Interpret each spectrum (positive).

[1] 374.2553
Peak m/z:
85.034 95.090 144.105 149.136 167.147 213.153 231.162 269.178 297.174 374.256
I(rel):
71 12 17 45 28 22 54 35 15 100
Tentative composition C19H36NO6+. Observed at 261 s.

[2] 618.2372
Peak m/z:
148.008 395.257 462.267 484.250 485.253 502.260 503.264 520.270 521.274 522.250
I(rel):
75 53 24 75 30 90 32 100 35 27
Tentatively 3-Sulfocholyltaurine, CC(CCC(=O)NCCS(=O)(=O)O)C1CCC2C3C(O)CC4CC(OS(=O)(=O)O)CCC4(C)C3CC(O)C12C or a related isomer (C26H45NO10S2, [M+Na]+). Likely class: Steroids and steroid derivatives. Observed at 254 s.
Assigned peaks: 148.008 = C4H6NO3S+
Structure candidates for C26H45NO10S2 [M+Na]+, most likely first: 3-Sulfocholyltaurine, CC(CCC(=O)NCCS(=O)(=O)O)C1CCC2C3C(O)CC4CC(OS(=O)(=O)O)CCC4(C)C3CC(O)C12C (0.13) | CC(CCC(=O)NCCS(=O)(=O)O)C1CCC2C3C(OS(=O)(=O)O)CC4CC(O)CCC4(C)C3CC(O)C12C (0.09) | CC(CCC(=O)NCCS(=O)(=O)O)C1CCC2C3C(OS(=O)(=O)O)C(O)C4CC(O)CCC4(C)C3CCC12C (0.07) | something else (0.71)

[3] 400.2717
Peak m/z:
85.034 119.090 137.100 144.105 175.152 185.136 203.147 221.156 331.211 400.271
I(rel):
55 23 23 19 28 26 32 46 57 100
Ion formula C21H38NO6+; adduct and structure open. Much of the strong signal is not assigned to this ion. Observed at 280 s.

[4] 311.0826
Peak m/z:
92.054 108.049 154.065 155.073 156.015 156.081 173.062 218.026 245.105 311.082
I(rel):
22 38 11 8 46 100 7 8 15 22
[M+H]+ of C12H14N4O4S, probably Sulfadimethoxine, COc1cc(NS(=O)(=O)c2ccc(N)cc2)nc(OC)n1. Likely class: Benzene and substituted derivatives. Observed at 248 s.
Assigned peaks: 311.082 = C12H15N4O4S+ (precursor) | 245.105 = C12H13N4O2+ | 218.026 = C6H8N3O4S+ (*S(=O)(=O)Nc1cc(OC)nc(OC)n1) | 108.049 = C3H10NOS+ | 92.054 = C3H10NS+
Structure candidates for C12H14N4O4S [M+H]+, most likely first: Sulfadimethoxine, COc1cc(NS(=O)(=O)c2ccc(N)cc2)nc(OC)n1 (0.79) | sulphamoprine, COc1cc(OC)nc(NS(=O)(=O)c2ccc(N)cc2)n1 (0.09) | Sulfadoxine, COc1ncnc(NS(=O)(=O)c2ccc(N)cc2)c1OC (0.05) | something else (0.07)

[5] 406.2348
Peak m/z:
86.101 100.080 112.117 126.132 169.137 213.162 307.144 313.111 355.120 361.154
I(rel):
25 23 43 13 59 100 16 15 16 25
Tentative composition C21H32N3O5+. This scan alone may not settle the call. Much of the strong signal is not assigned to this ion. Observed at 246 s.

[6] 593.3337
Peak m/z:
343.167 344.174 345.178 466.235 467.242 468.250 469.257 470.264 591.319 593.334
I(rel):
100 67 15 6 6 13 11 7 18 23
Ion C33H45N4O6+, likely [M+H]+ of C33H44N4O6; structure open. Likely class: Tetrapyrroles and derivatives. Observed at 264 s.
Assigned peaks: 593.334 = C33H45N4O6+ (precursor) | 466.235 = C26H32N3O5+ | 344.174 = C14H24N4O6+• | 343.167 = C19H23N2O4+
Structure candidates for C33H44N4O6 [M+H]+, most likely first: CCC1=C(C)C(=O)NC1CC1=NC(=Cc2[nH]c(CC3NC(=O)C(CC)C3C)c(C)c2CCC(=O)O)C(CCC(=O)O)=C1C (in silico) (0.12) | CCC=C(C)C(Cc1[nH]c(C=C2N=C(CC3NC(=O)C(C)=C3CC)C(C)=C2CCC(=O)O)c(CCC(=O)O)c1C)NC=O (0.04) | something else (0.84)

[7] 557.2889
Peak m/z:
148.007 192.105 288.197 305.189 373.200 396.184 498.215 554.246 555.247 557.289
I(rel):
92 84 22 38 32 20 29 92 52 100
Ion C25H46N2NaO8S+, likely [M+Na]+ of C25H46N2O8S; structure open. Another ion of the same compound would help confirm this. Observed at 280 s.
Assigned peaks: 557.289 = C25H46N2NaO8S+ (precursor) | 498.215 = C22H37NNaO8S+ | 396.184 = C18H31NNaO5S+ | 192.105 = C11H14NO2+ | 148.007 = C4H6NO3S+

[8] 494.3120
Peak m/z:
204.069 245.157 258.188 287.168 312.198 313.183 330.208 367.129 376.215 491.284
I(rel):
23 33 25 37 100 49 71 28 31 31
Tentative composition C27H44NO7+. This spectrum alone may not be enough to confirm it. Observed at 286 s.
Assigned peaks: 376.215 = C21H30NO5+ | 312.198 = C17H28O5+• | 287.168 = C18H23O3+ | 258.188 = C17H24NO+ | 245.157 = C16H21O2+

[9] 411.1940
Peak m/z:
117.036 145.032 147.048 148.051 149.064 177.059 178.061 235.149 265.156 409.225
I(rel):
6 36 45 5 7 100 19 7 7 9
Ion formula C23H27N2O5+; adduct and structure open. This scan alone may not settle the call. Observed at 256 s.

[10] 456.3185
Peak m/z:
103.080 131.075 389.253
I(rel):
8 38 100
Tentative composition C21H46NO9+. This scan alone may not settle the call. Observed at 290 s.

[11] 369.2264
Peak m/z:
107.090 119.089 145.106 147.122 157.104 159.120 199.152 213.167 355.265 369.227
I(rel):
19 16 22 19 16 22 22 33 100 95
Ion formula C18H34NaO6+; adduct and structure open. Another ion of the same compound would help confirm this. Much of the strong signal is not assigned to this ion. Observed at 287 s.

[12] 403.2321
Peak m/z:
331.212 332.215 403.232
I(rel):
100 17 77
Ion C18H36NaO8+, likely [M+Na]+ of C18H36O8; structure open. Observed at 267 s.
Assigned peaks: 403.232 = C18H36NaO8+ (precursor) | 331.212 = C15H32NaO6+
Structure candidates for C18H36O8 [M+Na]+, most likely first: CC(O)COC(C)COC(C)COC(C)COC(C)COCCC(=O)O (0.30) | CCC(C)COCCOCCOCCOCCOCCOCCC(=O)O (0.12) | CC(O)COC(C)COC(C)COC(C)COC(C)COC(C)C(=O)O (in silico) (0.03) | something else (0.55)

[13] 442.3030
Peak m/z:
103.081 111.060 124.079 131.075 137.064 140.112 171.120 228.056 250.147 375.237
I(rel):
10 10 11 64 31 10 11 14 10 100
Tentative composition C20H44NO9+. This spectrum alone may not be enough to confirm it. Observed at 274 s.

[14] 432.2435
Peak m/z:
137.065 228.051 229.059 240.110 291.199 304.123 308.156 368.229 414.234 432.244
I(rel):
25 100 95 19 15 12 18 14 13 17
Losses from the precursor: H2O to 414.234, CH2O2 + H2O to 368.229. Observed at 278 s.

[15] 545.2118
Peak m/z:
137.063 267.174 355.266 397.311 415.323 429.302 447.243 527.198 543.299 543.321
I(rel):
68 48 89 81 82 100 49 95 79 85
Not annotated. Observed at 291 s.

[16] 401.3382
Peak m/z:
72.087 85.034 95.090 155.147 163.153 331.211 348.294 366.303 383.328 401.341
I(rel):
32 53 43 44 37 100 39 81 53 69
Ion formula C22H45N2O4+; adduct and structure open. This scan alone may not settle the call. Much of the strong signal is not assigned to this ion. Observed at 285 s.

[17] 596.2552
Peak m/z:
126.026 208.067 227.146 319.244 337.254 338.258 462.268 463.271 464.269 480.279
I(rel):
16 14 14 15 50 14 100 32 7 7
Tentatively 3-Sulfocholyltaurine, CC(CCC(=O)NCCS(=O)(=O)O)C1CCC2C3C(O)CC4CC(OS(=O)(=O)O)CCC4(C)C3CC(O)C12C or a related isomer (C26H45NO10S2, [M+H]+). Observed at 258 s.
Assigned peaks: 337.254 = C24H33O+ | 319.244 = C24H31+ | 227.146 = C16H19O+ | 208.067 = C7H14NO4S+
Structure candidates for C26H45NO10S2 [M+H]+, most likely first: 3-Sulfocholyltaurine, CC(CCC(=O)NCCS(=O)(=O)O)C1CCC2C3C(O)CC4CC(OS(=O)(=O)O)CCC4(C)C3CC(O)C12C (0.40) | CC(CCC(=O)NCCS(=O)(=O)O)C1CCC2C3C(OS(=O)(=O)O)CC4CC(O)CCC4(C)C3CC(O)C12C (0.13) | CC(CCC(=O)NCCS(=O)(=O)O)C1CCC2C3C(OS(=O)(=O)O)C(O)C4CC(O)CCC4(C)C3CCC12C (0.06) | something else (0.41)

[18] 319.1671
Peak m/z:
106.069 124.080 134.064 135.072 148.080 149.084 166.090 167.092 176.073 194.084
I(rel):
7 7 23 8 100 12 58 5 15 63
Ion formula C17H23N2O4+; adduct and structure open. This scan alone may not settle the call. Much of the strong signal is not assigned to this ion. Observed at 245 s.

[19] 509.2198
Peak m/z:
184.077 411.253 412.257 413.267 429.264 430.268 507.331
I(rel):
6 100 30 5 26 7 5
Ion C24H38NaO8S+, likely [M+Na]+ of C24H38O8S; structure open. This scan alone may not settle the call. Observed at 283 s.
Assigned peaks: 429.264 = C24H38NaO5+ | 411.253 = C24H36NaO4+

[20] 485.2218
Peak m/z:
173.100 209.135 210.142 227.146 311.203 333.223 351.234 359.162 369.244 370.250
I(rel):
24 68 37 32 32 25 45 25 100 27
Ion formula C24H37O8S+; adduct and structure open. This scan alone may not settle the call. Observed at 272 s.

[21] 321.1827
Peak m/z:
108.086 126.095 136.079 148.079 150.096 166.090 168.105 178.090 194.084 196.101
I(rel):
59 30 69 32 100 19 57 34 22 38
Tentative composition C17H25N2O4+. This spectrum alone may not be enough to confirm it. Much of the strong signal is not assigned to this ion. Observed at 253 s.

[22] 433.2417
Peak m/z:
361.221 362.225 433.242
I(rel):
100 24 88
Ion C19H38NaO9+, likely [M+Na]+ of C19H38O9; structure open. Likely class: Carboxylic acids and derivatives. Observed at 258 s.
Assigned peaks: 433.242 = C19H38NaO9+ (precursor) | 361.221 = C16H34NaO7+
Structure candidates for C19H38O9 [M+Na]+, most likely first: CCCCOCCOCCOCCOCCOCCOCCOCCC(=O)O (0.23) | something else (0.77)

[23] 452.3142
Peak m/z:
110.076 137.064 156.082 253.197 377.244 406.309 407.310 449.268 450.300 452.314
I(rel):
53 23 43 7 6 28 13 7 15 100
Tentative composition C24H42N3O5+. Observed at 272 s.

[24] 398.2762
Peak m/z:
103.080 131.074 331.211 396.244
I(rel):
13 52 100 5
Tentative composition C18H40NO8+. Another ion of the same compound would help confirm this. Observed at 268 s.

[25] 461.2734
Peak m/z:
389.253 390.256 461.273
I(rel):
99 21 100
Ion C21H42NaO9+, likely [M+Na]+ of C21H42O9; structure open. Observed at 288 s.
Structure candidates for C21H42O9 [M+Na]+, most likely first: CC(O)COC(C)COC(C)COC(C)COC(C)COC(C)COCCC(=O)O (0.24) | CC(O)COC(C)COC(C)COC(C)COC(C)COC(C)COC(C)C(=O)O (in silico) (0.11) | something else (0.65)

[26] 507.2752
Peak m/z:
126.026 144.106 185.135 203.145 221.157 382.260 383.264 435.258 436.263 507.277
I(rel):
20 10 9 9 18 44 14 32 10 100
Tentative composition C23H43N2O8S+. Observed at 253 s.
Assigned peaks: 507.277 = C23H43N2O8S+ (precursor) | 435.258 = C20H39N2O6S+ | 221.157 = C14H21O2+ | 203.145 = C14H19O+ | 185.135 = C14H17+ | 126.026 = C5H6N2S+•

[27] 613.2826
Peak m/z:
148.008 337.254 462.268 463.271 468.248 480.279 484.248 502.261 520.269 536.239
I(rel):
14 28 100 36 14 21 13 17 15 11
Tentative composition C26H49N2O10S2+. Observed at 257 s.
Assigned peaks: 536.239 = C24H42NO8S2+ | 148.008 = C4H6NO3S+
Structure candidates for C26H45NO10S2 [M+NH4]+, most likely first: 3-Sulfocholyltaurine, CC(CCC(=O)NCCS(=O)(=O)O)C1CCC2C3C(O)CC4CC(OS(=O)(=O)O)CCC4(C)C3CC(O)C12C (0.42) | CC(CCC(=O)NCCS(=O)(=O)O)C1CCC2C3C(OS(=O)(=O)O)CC4CC(O)CCC4(C)C3CC(O)C12C (0.06) | something else (0.52)

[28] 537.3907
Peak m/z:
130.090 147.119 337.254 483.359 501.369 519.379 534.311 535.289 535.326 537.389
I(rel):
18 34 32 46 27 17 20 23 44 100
No annotation. Observed at 275 s.

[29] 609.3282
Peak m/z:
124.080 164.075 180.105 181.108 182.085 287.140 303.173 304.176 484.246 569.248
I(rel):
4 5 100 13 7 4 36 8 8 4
Ion C33H45N4O7+, likely [M+H]+ of C33H44N4O7; structure open. Observed at 286 s.

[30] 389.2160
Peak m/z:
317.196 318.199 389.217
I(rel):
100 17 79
Tentative composition C17H34NaO8+. Observed at 253 s.
Assigned peaks: 389.217 = C17H34NaO8+ (precursor) | 317.196 = C14H30NaO6+
Structure candidates for C17H34O8 [M+Na]+, most likely first: CCCCOCCOCCOCCOCCOCCOCCC(=O)O (0.37) | something else (0.63)

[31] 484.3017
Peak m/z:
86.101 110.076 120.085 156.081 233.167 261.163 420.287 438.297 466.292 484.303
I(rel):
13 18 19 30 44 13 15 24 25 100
Losses from the precursor: H2O to 466.292, CH2O2 to 438.297, CH2O2 + H2O to 420.287. Observed at 245 s.

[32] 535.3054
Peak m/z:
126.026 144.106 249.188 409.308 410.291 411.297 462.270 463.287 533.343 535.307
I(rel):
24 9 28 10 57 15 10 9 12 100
Tentative composition C25H47N2O8S+. Observed at 279 s.
Assigned peaks: 535.307 = C25H47N2O8S+ (precursor) | 409.308 = C23H41N2O4+ | 249.188 = C16H25O2+ | 126.026 = C5H6N2S+•
Structure candidates for C25H46N2O8S [M+H]+, most likely first: C[N+](C)(C)CC(CC(=O)[O-])OC(=O)CCCCCCCC=CCCCCCC(=O)NCCS(=O)(=O)O (in silico) (0.22) | something else (0.78)

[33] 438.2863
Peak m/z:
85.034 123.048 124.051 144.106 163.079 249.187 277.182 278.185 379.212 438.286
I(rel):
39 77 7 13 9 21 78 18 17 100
Tentative composition C24H40NO6+. This scan alone may not settle the call. Observed at 287 s.

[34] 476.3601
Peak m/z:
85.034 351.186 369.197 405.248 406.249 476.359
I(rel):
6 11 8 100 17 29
Tentative composition C25H50NO7+. Much of the strong signal is not assigned to this ion. Observed at 263 s.

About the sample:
Organism: Mus musculus
MS platform: impact
Study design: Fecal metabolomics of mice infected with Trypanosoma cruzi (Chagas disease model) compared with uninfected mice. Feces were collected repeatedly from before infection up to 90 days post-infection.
Material: feces
Time: day 35 post-infection
Extract: 50% methanol
Method: LC-MS C18 positive ESI, maXis Impact
Infection phase: post
Treatment: Trypanosoma cruzi infection (CL+Luc)
Health: Chagas disease (infected)
Latitude and longitude as deposited: 32.84 N, 117.26 W
